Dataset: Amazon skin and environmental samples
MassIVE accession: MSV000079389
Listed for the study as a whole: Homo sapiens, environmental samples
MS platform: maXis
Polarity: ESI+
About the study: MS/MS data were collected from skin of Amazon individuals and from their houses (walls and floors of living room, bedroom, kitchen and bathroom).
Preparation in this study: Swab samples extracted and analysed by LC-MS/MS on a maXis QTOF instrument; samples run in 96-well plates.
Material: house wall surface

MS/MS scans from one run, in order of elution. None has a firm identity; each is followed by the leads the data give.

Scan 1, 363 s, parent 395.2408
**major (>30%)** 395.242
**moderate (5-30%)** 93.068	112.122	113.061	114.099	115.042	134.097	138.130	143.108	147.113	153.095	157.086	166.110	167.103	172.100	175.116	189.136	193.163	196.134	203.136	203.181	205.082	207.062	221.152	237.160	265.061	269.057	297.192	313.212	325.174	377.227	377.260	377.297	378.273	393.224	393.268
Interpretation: Ion formula C20H36NaO6+; adduct and structure open. This ion alone may not settle the call.

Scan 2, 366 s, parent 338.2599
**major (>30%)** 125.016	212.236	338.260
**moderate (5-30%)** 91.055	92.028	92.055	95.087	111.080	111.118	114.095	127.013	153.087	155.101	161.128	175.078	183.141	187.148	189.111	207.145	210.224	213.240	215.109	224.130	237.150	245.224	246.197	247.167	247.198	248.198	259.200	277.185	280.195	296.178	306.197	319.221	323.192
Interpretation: Best ion formula, uncertain: C21H37ClN+. This scan alone may not settle the call.

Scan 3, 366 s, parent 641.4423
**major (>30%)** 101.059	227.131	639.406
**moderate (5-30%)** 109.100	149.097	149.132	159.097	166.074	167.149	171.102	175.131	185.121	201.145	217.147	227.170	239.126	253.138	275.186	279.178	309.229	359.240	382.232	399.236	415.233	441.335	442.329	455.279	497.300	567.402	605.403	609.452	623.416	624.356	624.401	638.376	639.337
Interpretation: Fragments with one fitting formula: 149.132 C11H17+, 149.097 C10H13O+. No formula scored well. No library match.

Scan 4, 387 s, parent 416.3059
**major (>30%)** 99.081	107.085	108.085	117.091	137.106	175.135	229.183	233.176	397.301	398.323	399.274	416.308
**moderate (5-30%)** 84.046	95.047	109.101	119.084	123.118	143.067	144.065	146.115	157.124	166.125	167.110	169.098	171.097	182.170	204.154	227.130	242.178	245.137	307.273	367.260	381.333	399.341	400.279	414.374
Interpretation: Fragments with one fitting formula: 123.118 C9H15+, 109.101 C8H13+, 107.085 C8H11+, 99.081 C6H11O+. No formula scored well. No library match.

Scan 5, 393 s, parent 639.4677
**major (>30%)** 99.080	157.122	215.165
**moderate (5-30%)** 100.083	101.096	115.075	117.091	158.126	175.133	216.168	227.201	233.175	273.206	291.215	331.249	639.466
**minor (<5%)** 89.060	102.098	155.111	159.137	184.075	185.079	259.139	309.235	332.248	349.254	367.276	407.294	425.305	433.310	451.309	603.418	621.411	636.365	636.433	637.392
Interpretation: Ion C33H67O11+, likely [M+H]+ of C33H66O11; structure open. Estimated probability 0.75.
Peaks:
  99.080 = C6H11O+
  101.096 = C6H13O+
  115.075 = C6H11O2+
  117.091 = C6H13O2+
  157.122 = C9H17O2+
  175.133 = C9H19O3+
  215.165 = C12H23O3+
  227.201 = C14H27O2+
  233.175 = C12H25O4+
  273.206 = C15H29O4+
  291.215 = C15H31O5+
  331.249 = C18H35O5+
  639.466 = C33H67O11+ precursor

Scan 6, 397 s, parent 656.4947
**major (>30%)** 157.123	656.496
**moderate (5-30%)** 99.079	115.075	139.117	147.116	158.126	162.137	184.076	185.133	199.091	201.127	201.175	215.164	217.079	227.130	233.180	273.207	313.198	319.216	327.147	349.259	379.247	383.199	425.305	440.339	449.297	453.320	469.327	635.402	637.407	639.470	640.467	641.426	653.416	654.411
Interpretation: Mass differences fit NH3 to 639.470. Fragments with one fitting formula: 157.123 C9H17O2+. No formula scored well. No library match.

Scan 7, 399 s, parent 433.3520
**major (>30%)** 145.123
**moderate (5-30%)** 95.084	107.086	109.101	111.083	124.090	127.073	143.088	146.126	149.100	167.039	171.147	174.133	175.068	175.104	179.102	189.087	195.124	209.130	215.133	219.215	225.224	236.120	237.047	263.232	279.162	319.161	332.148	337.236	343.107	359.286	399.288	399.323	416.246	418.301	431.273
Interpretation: Best ion formula, uncertain: C24H49O6+.

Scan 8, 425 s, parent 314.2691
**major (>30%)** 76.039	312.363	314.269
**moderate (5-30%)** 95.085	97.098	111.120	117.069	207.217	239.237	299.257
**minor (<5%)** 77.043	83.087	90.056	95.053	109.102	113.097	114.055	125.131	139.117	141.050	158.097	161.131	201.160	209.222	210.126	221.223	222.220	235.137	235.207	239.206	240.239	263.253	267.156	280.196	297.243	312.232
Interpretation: Ion formula C18H36NO3+; adduct and structure open.

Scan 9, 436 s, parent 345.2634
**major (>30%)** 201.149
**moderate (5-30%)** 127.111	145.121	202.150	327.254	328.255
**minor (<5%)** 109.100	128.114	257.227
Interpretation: Best ion formula, uncertain: C19H37O5+. This ion alone may not settle the call. Estimated probability 0.70.
Peaks:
  127.111 = C8H15O+
  201.149 = C11H21O3+
  327.254 = C19H35O4+

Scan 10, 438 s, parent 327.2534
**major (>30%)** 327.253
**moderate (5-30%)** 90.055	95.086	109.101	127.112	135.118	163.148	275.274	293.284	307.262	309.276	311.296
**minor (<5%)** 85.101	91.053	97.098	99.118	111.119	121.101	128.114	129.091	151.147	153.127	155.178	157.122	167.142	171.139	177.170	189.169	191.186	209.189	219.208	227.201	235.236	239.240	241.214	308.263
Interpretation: Best ion formula, uncertain: C19H35O4+.

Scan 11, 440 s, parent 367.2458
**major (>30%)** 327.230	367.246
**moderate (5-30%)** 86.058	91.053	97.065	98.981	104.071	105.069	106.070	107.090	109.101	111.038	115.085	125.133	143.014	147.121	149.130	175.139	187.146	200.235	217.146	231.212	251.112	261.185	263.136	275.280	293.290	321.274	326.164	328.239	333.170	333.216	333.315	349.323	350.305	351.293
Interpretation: Fragments with one fitting formula: 125.133 C9H17+, 109.101 C8H13+, 104.071 C4H10NO2+. No formula scored well. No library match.

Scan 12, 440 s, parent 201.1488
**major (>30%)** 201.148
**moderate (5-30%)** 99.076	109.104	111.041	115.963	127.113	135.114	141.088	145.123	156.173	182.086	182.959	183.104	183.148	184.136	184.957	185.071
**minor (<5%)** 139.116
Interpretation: Best ion formula, uncertain: C11H21O3+. Much of the strong signal is not assigned to this ion.

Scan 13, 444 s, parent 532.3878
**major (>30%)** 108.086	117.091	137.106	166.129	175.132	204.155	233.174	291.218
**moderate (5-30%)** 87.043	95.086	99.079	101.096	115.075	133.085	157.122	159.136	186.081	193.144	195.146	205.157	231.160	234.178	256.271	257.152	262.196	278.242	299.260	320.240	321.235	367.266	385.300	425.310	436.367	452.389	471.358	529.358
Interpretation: Fragments with one fitting formula: 117.091 C6H13O2+, 95.086 C7H11+, 87.043 C4H7O2+. No formula scored well. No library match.

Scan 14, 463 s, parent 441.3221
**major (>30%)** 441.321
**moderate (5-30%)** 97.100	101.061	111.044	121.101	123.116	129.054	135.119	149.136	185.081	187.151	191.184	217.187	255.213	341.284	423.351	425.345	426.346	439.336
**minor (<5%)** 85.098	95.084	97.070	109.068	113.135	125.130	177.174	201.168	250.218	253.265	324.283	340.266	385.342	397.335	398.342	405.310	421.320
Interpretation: Best ion formula, uncertain: C25H45O6+.

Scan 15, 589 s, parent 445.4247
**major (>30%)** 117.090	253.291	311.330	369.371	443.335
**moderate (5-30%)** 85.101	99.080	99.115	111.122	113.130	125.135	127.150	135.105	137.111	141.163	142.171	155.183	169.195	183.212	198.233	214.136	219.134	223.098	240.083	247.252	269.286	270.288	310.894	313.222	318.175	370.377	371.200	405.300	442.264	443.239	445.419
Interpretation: Fragments with one fitting formula: 169.195 C12H25+, 141.163 C10H21+, 85.101 C6H13+. No formula scored well. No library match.

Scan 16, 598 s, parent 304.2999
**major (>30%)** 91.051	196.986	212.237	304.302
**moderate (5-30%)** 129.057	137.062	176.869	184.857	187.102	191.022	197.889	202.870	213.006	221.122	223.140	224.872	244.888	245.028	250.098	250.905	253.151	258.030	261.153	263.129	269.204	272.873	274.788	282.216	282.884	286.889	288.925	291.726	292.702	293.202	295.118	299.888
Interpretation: Best ion formula, uncertain: C21H38N+. Much of the strong signal is not assigned to this ion.

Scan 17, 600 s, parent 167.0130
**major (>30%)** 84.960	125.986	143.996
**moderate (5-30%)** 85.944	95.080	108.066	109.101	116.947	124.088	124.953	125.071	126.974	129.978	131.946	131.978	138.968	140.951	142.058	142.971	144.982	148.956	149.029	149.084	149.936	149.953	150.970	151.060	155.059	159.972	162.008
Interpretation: No formula scored well. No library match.
